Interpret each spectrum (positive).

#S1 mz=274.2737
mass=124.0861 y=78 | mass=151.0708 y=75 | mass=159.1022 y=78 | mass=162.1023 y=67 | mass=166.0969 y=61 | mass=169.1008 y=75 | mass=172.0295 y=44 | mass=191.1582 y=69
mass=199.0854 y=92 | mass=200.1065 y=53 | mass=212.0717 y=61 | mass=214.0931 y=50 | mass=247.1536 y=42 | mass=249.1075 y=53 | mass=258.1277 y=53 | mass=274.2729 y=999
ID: Tentative composition C16H36NO2+. A better scan would help confirm this. Retention 14.4 min.

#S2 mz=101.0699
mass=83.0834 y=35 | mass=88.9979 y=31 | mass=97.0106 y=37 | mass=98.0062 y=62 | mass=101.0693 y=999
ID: Tentative composition C4H9N2O+. Retention 14.6 min.

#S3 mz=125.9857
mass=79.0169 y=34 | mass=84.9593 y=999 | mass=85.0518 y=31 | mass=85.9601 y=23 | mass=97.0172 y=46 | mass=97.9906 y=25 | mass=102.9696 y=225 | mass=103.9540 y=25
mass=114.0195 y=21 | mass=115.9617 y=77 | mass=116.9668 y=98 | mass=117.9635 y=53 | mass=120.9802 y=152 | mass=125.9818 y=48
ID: Reads as inorganic or metal-containing ion. Estimated probability 0.80. Retention 14.8 min.

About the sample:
Source: Homo sapiens
MS platform: maXis
Study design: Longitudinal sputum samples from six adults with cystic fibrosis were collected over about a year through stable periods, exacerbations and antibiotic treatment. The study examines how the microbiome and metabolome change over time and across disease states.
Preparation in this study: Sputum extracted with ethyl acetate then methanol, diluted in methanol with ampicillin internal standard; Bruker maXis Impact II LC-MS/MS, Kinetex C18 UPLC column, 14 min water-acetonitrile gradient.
Run details: clinical group: cystic fibrosis; material: sputum; extract: ethyl acetate and methanol; method: Bruker maXis Impact II, C18 reversed-phase LC-MS/MS
Data set: Longitudinal CF Sputum Samples
Tags: Cystic Fibrosis
MassIVE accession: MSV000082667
